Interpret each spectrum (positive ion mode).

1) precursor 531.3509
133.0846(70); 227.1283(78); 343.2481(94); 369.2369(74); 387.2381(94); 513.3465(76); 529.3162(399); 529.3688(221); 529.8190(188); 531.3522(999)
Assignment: Best ion formula, uncertain: C26H52NaO9+. Another ion of the same compound would help confirm this. Observed at 6.1 min.

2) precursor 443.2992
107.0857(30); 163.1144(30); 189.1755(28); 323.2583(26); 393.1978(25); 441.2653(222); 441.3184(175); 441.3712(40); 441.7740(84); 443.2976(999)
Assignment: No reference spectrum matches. No formula scored well. By mass alone: 107.0857 C8H11+. Observed at 6.1 min.

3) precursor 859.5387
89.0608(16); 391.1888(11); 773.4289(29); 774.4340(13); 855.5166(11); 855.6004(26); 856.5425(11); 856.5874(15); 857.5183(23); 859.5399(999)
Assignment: Best ion formula, uncertain: C43H80NaO15+. This scan alone may not settle the call. Observed at 6.2 min.

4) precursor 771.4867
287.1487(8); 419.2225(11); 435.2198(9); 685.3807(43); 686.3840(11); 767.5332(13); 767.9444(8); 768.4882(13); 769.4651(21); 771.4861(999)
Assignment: Best ion formula, uncertain: C41H71O13+. This scan alone may not settle the call. Observed at 6.2 min.

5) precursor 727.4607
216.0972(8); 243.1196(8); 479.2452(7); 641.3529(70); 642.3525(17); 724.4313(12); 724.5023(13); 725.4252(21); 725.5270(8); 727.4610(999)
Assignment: Best ion formula, uncertain: C39H67O12+. This scan alone may not settle the call. Observed at 6.2 min.

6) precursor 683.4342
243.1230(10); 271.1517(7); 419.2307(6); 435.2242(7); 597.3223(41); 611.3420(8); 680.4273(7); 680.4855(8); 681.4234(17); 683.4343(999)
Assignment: Best ion formula, uncertain: C37H63O11+. This scan alone may not settle the call. Observed at 6.2 min.

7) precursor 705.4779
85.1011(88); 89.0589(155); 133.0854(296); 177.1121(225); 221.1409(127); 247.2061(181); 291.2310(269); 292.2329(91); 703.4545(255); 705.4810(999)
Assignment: Tentatively CCCCCCCCCc1ccc(OCCOCCOCCOCCOCCOCCOCCOCCOCCOCCOCCO)cc1 (C37H68O12, [M+H]+). This scan alone may not settle the call. Confidence 0.65. Observed at 6.2 min.
Peaks:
  85.1011 C6H13+
  89.0589 C4H9O2+
  133.0854 C6H13O3+
  177.1121 C8H17O4+
  247.2061 C17H27O+
  291.2310 C19H31O2+
  705.4810 C37H69O12+ precursor
Candidates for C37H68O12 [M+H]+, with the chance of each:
  65% CCCCCCCCCc1ccc(OCCOCCOCCOCCOCCOCCOCCOCCOCCOCCOCCO)cc1
  3% CCCCCC(C)(CC)c1ccc(OCCOCCOCCOCCOCCOCCOCCOCCOCCOCCOCCO)cc1
  32% other

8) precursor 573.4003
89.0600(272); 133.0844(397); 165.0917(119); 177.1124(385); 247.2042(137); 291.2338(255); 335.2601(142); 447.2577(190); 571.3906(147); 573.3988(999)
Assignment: Best ion formula, uncertain: C31H57O9+. Another ion of the same compound would help confirm this. Observed at 6.2 min.

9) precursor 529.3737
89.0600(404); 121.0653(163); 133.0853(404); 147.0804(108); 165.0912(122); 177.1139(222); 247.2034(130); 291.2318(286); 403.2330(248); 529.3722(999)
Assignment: Ion C29H53O8+, likely [M+H]+ of C29H52O8; structure open. Confidence 0.90. Observed at 6.3 min.
Peaks:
  121.0653 C8H9O+
  147.0804 C10H11O+
  165.0912 C10H13O2+
  291.2318 C19H31O2+
  403.2330 C20H35O8+
  529.3722 C29H53O8+ precursor
Candidates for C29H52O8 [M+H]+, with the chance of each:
  9% CCCCCCC(C)(C)c1ccc(OCCOCCOCCOCCOCCOCCOCCO)cc1
  8% CCCCCCCCCc1ccc(OCCOCCOCCOCCOCCOCCOCCO)cc1
  83% other

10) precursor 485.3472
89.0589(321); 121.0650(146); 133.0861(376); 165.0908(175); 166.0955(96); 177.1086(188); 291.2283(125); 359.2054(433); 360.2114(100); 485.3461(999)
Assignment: Tentatively CCCCCCCCCc1ccc(OCCOCCOCCOCCOCCOCCO)cc1 or a related isomer (C27H48O7, [M+H]+). Class: Benzene and substituted derivatives. This scan alone may not settle the call. Confidence 0.50. Observed at 6.3 min.
Peaks:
  121.0650 C8H9O+
  165.0908 C10H13O2+
  359.2054 C18H31O7+
  485.3461 C27H49O7+ precursor
Candidates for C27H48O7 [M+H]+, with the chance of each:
  11% CCCCCCCCCc1ccc(OCCOCCOCCOCCOCCOCCO)cc1
  10% CCCCCCC(C)(C)c1ccc(OCCOCCOCCOCCOCCOCCO)cc1
  79% other

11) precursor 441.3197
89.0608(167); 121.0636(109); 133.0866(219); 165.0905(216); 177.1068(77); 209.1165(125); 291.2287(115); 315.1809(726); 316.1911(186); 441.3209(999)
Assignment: Best ion formula, uncertain: C25H45O6+. Confidence 0.58. Observed at 6.3 min.
Peaks:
  165.0905 C10H13O2+
  209.1165 C12H17O3+
  315.1809 C16H27O6+
  441.3209 C25H45O6+ precursor
Candidates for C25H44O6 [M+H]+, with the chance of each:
  48% CCCCCCCCCc1ccc(OCCOCCOCCOCCOCCO)cc1
  52% other

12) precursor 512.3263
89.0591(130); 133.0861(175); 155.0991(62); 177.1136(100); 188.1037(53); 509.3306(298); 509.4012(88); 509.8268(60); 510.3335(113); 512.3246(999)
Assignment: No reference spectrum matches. No formula scored well. By mass alone: 133.0861 C6H13O3+, 89.0591 C4H9O2+. Commonly read as 133.0861 (polyethylene glycol unit), 89.0591 (polyethylene glycol unit), though other structures fit. Observed at 6.3 min.

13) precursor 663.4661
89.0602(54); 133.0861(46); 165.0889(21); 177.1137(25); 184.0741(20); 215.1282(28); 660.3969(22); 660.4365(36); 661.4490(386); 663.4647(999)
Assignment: Best ion formula, uncertain: C33H68NaO11+. Another ion of the same compound would help confirm this. Observed at 6.3 min.

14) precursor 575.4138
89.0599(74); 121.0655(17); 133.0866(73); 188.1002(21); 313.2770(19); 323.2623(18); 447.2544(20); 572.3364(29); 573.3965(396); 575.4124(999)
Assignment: Best ion formula, uncertain: C29H60NaO9+. Another ion of the same compound would help confirm this. Observed at 6.3 min.

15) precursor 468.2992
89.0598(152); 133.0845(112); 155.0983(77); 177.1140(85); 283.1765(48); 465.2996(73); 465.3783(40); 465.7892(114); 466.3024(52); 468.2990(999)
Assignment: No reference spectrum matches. No formula scored well. By mass alone: 89.0598 C4H9O2+. Commonly read as 89.0598 (polyethylene glycol unit), though other structures fit. Observed at 6.3 min.

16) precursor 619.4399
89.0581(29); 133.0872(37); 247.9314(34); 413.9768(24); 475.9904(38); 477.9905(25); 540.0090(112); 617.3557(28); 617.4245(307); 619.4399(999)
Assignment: Best ion formula, uncertain: C31H64NaO10+. Another ion of the same compound would help confirm this. Observed at 6.3 min.

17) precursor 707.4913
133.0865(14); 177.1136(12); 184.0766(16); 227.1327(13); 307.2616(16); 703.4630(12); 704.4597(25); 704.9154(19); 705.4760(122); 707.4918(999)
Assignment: Best ion formula, uncertain: C46H69NaO2P+. This scan alone may not settle the call. Observed at 6.3 min.

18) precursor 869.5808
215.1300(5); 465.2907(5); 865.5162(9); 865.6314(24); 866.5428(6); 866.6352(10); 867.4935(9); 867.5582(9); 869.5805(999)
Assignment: Best ion formula, uncertain: C42H86NaO16+. Another ion of the same compound would help confirm this. Observed at 6.3 min.

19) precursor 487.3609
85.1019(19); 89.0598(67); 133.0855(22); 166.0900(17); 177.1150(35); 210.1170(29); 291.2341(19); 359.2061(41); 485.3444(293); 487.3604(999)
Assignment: The ion is C25H52NaO7+. Another ion of the same compound would help confirm this. Observed at 6.4 min.

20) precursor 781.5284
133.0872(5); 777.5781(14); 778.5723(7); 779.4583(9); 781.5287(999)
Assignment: Best ion formula, uncertain: C38H78NaO14+. Another ion of the same compound would help confirm this. Observed at 6.4 min.

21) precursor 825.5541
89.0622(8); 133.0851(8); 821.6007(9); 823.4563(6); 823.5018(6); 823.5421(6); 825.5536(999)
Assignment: Best ion formula, uncertain: C40H82NaO15+. Another ion of the same compound would help confirm this. Observed at 6.4 min.

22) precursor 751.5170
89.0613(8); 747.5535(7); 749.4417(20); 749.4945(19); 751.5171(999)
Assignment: Best ion formula, uncertain: C43H77O6P2+. This scan alone may not settle the call. Observed at 6.4 min.

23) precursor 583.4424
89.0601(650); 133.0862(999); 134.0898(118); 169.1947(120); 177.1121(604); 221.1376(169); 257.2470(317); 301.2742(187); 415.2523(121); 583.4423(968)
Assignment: Tentatively Polidocanol, CCCCCCCCCCCCOCCOCCOCCOCCOCCOCCOCCOCCOCCO or a related isomer (C30H62O10, [M+H]+). Class: Organooxygen compounds. Confidence 0.58. Observed at 6.4 min.
Peaks:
  89.0601 C4H9O2+
  133.0862 C6H13O3+
  169.1947 C12H25+
  177.1121 C8H17O4+
  221.1376 C10H21O5+
  257.2470 C16H33O2+
  301.2742 C18H37O3+
  415.2523 C18H39O10+
  583.4423 C30H63O10+ precursor
Candidates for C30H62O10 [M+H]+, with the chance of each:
  58% Polidocanol, CCCCCCCCCCCCOCCOCCOCCOCCOCCOCCOCCOCCOCCO
  42% other

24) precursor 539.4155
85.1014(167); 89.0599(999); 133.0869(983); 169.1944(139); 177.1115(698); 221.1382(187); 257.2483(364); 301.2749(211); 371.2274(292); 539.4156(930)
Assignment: Tentatively Octaethylene glycol monododecyl ether, CCCCCCCCCCCCOCCOCCOCCOCCOCCOCCOCCOCCO or a related isomer (C28H58O9, [M+H]+). Class: Organooxygen compounds. Confidence 0.51. Observed at 6.4 min.
Peaks:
  85.1014 C6H13+
  89.0599 C4H9O2+
  133.0869 C6H13O3+
  169.1944 C12H25+
  177.1115 C8H17O4+
  221.1382 C10H21O5+
  257.2483 C16H33O2+
  301.2749 C18H37O3+
  371.2274 C16H35O9+
  539.4156 C28H59O9+ precursor
Candidates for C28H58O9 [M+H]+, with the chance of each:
  51% Octaethylene glycol monododecyl ether, CCCCCCCCCCCCOCCOCCOCCOCCOCCOCCOCCOCCO
  49% other

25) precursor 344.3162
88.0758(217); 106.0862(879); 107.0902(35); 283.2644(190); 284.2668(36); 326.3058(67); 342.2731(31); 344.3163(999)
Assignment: Likely N,N-bis(2-hydroxyethyl)hexadecanamide, CCCCCCCCCCCCCCCC(=O)N(CCO)CCO or a close isomer (C20H41NO3, [M+H]+). Class: Fatty Acyls. Confidence 0.78. Observed at 6.5 min.
Peaks:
  88.0758 C4H10NO+
  106.0862 C4H12NO2+
  283.2644 C18H35O2+ loss of C2H7NO
  326.3058 C20H40NO2+ loss of H2O
  344.3163 C20H42NO3+ precursor
Candidates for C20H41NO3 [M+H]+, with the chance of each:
  78% N,N-bis(2-hydroxyethyl)hexadecanamide, CCCCCCCCCCCCCCCC(=O)N(CCO)CCO
  22% other

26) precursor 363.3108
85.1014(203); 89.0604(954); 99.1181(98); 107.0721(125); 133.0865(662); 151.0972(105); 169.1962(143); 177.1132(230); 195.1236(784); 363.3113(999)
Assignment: Tentatively 3,6,9,12-Tetraoxatetracosan-1-ol, CCCCCCCCCCCCOCCOCCOCCOCCO or a related isomer (C20H42O5, [M+H]+). Class: Organooxygen compounds. Confidence 0.57. Observed at 6.5 min.
Peaks:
  85.1014 C6H13+
  151.0972 C6H15O4+
  195.1236 C8H19O5+
  363.3113 C20H43O5+ precursor
Candidates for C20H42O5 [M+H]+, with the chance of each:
  41% 3,6,9,12-Tetraoxatetracosan-1-ol, CCCCCCCCCCCCOCCOCCOCCOCCO
  59% other

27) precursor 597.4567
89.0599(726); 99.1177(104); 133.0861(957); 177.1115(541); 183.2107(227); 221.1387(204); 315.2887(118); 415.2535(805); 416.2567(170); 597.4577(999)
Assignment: Ion C31H65O10+, likely [M+H]+ of C31H64O10; structure open. Class: Organooxygen compounds. Confidence 0.83. Observed at 6.6 min.
Peaks:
  89.0599 C4H9O2+
  99.1177 C7H15+
  133.0861 C6H13O3+
  177.1115 C8H17O4+
  183.2107 C13H27+
  221.1387 C10H21O5+
  315.2887 C19H39O3+
  415.2535 C18H39O10+
  597.4577 C31H65O10+ precursor
Candidates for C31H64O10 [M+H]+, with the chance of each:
  35% CCCCCCCCCCCCCOCCOCCOCCOCCOCCOCCOCCOCCOCCO
  4% CCCCCCCCCCC(C)COCCOCCOCCOCCOCCOCCOCCOCCOCCO
  4% CC(C)CCCCCCCCCCOCCOCCOCCOCCOCCOCCOCCOCCOCCO
  3% CCCCCCCC(CCCCC)OCCOCCOCCOCCOCCOCCOCCOCCOCCO
  54% other

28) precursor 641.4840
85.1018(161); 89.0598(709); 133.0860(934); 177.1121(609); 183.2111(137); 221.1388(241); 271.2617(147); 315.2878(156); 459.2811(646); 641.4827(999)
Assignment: Tentatively C13-Alcohol-10-ethoxylate, CCCCCCCCCCCCCOCCOCCOCCOCCOCCOCCOCCOCCOCCOCCO or a related isomer (C33H68O11, [M+H]+). Class: Organooxygen compounds. Confidence 0.51. Observed at 6.6 min.
Peaks:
  85.1018 C6H13+
  89.0598 C4H9O2+
  133.0860 C6H13O3+
  177.1121 C8H17O4+
  183.2111 C13H27+
  221.1388 C10H21O5+
  459.2811 C20H43O11+
  641.4827 C33H69O11+ precursor
Candidates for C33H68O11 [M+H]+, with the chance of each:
  34% C13-Alcohol-10-ethoxylate, CCCCCCCCCCCCCOCCOCCOCCOCCOCCOCCOCCOCCOCCOCCO
  3% CC(C)CCCCCCCCCCOCCOCCOCCOCCOCCOCCOCCOCCOCCOCCO
  63% other

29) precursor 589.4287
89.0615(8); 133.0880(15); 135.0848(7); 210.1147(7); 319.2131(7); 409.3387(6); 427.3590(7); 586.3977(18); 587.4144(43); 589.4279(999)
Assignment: Best ion formula, uncertain: C30H62NaO9+. This scan alone may not settle the call. Observed at 6.7 min.

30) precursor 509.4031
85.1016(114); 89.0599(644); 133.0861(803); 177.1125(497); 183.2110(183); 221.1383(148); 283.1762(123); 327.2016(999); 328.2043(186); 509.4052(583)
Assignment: Ion C27H57O8+, likely [M+H]+ of C27H56O8; structure open. Confidence 0.90. Observed at 6.7 min.
Peaks:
  85.1016 C6H13+
  183.2110 C13H27+
  283.1762 C12H27O7+
  327.2016 C14H31O8+
  509.4052 C27H57O8+ precursor
Candidates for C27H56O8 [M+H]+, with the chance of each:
  27% CCCCCCCCCCCCCOCCOCCOCCOCCOCCOCCOCCO
  11% CC(C)CCCCCCCCCCOCCOCCOCCOCCOCCOCCOCCO
  62% other
